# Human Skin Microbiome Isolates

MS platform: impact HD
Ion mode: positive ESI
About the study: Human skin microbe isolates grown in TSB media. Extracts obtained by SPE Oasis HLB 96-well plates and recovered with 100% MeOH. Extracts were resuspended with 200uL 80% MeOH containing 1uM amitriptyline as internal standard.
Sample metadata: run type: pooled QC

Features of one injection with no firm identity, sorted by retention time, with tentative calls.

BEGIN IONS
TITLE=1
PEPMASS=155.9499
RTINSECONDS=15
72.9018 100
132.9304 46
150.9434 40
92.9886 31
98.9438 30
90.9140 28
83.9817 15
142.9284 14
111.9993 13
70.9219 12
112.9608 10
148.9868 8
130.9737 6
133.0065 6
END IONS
Likely inorganic or metal-containing ion. Estimated probability 0.80.

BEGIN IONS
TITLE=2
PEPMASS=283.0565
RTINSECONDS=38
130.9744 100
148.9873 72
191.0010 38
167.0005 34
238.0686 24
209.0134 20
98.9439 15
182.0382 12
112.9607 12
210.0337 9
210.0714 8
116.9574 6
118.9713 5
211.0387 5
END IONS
Likely inorganic or metal-containing ion. Estimated probability 0.80.

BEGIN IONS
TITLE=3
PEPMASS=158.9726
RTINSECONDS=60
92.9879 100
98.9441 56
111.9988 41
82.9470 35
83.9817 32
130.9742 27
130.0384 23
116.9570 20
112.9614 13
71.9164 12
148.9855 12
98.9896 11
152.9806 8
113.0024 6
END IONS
Likely inorganic or metal-containing ion. Estimated probability 0.80.

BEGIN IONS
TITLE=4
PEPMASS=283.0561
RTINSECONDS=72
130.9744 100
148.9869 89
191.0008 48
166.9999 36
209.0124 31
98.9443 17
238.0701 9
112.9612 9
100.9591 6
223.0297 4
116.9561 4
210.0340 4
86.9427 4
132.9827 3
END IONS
Likely inorganic or metal-containing ion. Estimated probability 0.80.

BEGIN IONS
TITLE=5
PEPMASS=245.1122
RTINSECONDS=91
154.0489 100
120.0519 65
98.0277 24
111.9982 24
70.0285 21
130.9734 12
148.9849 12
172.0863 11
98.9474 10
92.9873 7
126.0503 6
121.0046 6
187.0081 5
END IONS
Losses from the precursor: C3H9NO2 to 154.0489. No formula scored well. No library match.

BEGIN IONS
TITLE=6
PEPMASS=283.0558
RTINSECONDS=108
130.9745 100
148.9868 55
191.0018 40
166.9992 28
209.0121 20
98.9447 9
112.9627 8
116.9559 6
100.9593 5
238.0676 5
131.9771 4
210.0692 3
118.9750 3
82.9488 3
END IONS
Likely inorganic or metal-containing ion. Estimated probability 0.80.

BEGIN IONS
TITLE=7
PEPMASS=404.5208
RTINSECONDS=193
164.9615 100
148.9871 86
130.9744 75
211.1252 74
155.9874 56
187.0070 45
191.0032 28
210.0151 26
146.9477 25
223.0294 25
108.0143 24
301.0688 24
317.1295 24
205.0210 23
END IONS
Likely inorganic or metal-containing ion. This scan alone may not settle the call. Estimated probability 0.78.

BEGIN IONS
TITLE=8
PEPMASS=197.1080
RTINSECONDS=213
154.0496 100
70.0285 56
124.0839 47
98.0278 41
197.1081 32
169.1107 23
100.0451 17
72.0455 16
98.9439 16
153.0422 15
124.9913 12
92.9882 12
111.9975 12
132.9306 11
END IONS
No formula scored well. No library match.

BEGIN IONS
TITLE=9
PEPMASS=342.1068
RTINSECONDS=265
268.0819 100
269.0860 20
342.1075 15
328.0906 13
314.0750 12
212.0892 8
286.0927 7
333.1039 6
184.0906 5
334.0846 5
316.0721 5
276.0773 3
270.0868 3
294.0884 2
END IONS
Losses from the precursor: C2H4 to 314.0750. Formula candidates: C10H21N3O8P+ 0.08. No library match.

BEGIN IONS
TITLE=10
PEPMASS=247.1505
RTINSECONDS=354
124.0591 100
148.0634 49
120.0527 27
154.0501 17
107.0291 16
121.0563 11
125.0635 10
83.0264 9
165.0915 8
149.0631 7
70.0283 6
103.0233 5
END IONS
No formula scored well. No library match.

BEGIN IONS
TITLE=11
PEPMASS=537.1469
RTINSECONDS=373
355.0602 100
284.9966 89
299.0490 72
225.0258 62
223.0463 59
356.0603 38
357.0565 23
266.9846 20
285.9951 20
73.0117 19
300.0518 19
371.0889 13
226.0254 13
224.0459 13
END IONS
Best ion formula, uncertain: C26H26ClN6O3S+. Another ion of the same compound would help confirm this. Estimated probability 0.52.
Fragment ions: m/z 356.0603 C19H10N5OS+; m/z 371.0889 C19H11N6O3+

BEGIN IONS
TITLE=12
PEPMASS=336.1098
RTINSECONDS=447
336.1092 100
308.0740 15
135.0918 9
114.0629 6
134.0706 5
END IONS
Best ion formula, uncertain: C17H14N5O3+. This scan alone may not settle the call.
